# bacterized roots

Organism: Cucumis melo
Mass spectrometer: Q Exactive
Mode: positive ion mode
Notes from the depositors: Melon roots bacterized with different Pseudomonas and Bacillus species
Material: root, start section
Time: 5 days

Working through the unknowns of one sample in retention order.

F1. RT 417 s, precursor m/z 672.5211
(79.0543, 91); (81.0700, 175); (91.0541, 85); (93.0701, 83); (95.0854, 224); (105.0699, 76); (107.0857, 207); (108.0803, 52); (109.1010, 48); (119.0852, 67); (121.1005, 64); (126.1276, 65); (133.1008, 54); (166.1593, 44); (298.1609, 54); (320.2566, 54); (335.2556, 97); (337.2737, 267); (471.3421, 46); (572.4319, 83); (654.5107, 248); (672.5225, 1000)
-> Tentative composition C41H70NO6+. Estimated probability 0.55.
Peak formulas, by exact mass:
79.0543 = C6H7+
81.0700 = C6H9+
91.0541 = C7H7+
93.0701 = C7H9+
95.0854 = C7H11+
105.0699 = C8H9+
107.0857 = C8H11+
108.0803 = C7H10N+
109.1010 = C8H13+
119.0852 = C9H11+
121.1005 = C9H13+
126.1276 = C8H16N+
133.1008 = C10H13+
166.1593 = C11H20N+
337.2737 = C21H37O3+
572.4319 = C35H58NO5+ loss of C6H12O
654.5107 = C41H68NO5+ loss of H2O
672.5225 = precursor

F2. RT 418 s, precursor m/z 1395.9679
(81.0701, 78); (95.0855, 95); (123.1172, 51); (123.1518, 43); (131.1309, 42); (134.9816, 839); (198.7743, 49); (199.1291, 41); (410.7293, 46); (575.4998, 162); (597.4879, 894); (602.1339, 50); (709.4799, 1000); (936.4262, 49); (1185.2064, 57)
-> The ion is C76H142NaO16P2+. This ion alone may not settle the call. Some main peaks are unassigned, so the spectrum may be mixed.

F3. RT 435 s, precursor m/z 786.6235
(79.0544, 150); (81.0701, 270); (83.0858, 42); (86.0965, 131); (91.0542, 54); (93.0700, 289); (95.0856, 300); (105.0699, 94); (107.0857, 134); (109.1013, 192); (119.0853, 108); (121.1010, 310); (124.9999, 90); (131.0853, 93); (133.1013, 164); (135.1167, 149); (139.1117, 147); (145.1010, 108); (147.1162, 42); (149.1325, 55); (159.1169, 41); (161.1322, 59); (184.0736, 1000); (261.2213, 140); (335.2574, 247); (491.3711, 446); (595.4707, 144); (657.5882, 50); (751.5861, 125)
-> Precursor loses H2O + NH3 to 751.5861. By mass alone: 161.1322 C12H17+, 149.1325 C11H17+, 145.1010 C11H13+, 139.1117 C9H15O+, 135.1167 C10H15+, 133.1013 C10H13+, 131.0853 C10H11+, 121.1010 C9H13+, 119.0853 C9H11+, 109.1013 C8H13+, 107.0857 C8H11+, 105.0699 C8H9+, 95.0856 C7H11+, 93.0700 C7H9+, 91.0542 C7H7+, 86.0965 C5H12N+, 81.0701 C6H9+, 79.0544 C6H7+. No formula scored well. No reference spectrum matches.

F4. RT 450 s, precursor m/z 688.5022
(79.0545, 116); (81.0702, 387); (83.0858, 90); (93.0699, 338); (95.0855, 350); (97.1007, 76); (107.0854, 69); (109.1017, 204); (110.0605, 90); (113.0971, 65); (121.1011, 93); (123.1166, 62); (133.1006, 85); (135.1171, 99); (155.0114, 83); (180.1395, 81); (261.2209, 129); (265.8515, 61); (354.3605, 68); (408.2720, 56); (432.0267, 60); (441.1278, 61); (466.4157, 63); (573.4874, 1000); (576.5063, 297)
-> By mass alone: 135.1171 C10H15+, 133.1006 C10H13+, 123.1166 C9H15+, 121.1011 C9H13+, 110.0605 C6H8NO+, 109.1017 C8H13+, 107.0854 C8H11+, 97.1007 C7H13+, 95.0855 C7H11+, 93.0699 C7H9+, 83.0858 C6H11+, 81.0702 C6H9+, 79.0545 C6H7+. No formula scored well. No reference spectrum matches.

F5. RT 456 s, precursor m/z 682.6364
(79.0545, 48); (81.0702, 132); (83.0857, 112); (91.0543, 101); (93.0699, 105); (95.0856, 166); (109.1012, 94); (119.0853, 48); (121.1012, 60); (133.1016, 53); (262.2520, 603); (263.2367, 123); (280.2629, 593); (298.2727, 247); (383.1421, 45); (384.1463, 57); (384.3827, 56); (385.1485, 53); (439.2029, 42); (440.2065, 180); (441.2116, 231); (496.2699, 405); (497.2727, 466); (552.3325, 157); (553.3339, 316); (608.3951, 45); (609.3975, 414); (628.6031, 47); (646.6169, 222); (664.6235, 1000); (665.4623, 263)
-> Likely formula C42H83NO5 ([M+H]+, ion C42H84NO5+). Estimated probability 0.90.
Peak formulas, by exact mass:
79.0545 = C6H7+
81.0702 = C6H9+
83.0857 = C6H11+
91.0543 = C7H7+
93.0699 = C7H9+
95.0856 = C7H11+
109.1012 = C8H13+
119.0853 = C9H11+
121.1012 = C9H13+
133.1016 = C10H13+
262.2520 = C18H32N+
263.2367 = C18H31O+
280.2629 = C18H34NO+
384.3827 = C24H50NO2+
628.6031 = C42H78NO2+ loss of 3 H2O
664.6235 = C42H82NO4+ loss of H2O

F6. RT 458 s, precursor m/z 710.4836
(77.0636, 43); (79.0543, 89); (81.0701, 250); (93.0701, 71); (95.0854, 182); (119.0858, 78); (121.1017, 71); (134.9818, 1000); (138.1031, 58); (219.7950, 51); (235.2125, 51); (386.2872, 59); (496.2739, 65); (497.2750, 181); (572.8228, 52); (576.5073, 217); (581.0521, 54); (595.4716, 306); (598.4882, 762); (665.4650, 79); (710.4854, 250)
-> Likely formula C38H71O8P ([M+Na]+, ion C38H71NaO8P+). The selected precursor is its M+1 isotope peak. Estimated probability 0.71.

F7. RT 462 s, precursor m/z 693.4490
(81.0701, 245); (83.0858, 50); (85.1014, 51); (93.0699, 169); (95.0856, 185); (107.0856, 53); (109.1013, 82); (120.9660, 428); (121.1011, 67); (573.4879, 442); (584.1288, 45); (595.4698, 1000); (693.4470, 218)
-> Likely formula C37H67O8P ([M+Na]+, ion C37H67NaO8P+). Class: Glycerophospholipids. Estimated probability 0.94.
Peak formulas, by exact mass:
81.0701 = C6H9+
83.0858 = C6H11+
85.1014 = C6H13+
93.0699 = C7H9+
95.0856 = C7H11+
107.0856 = C8H11+
109.1013 = C8H13+
121.1011 = C9H13+
573.4879 = C35H66NaO4+ loss of C2HO4P
595.4698 = C37H64NaO4+ loss of H3PO4
693.4470 = precursor
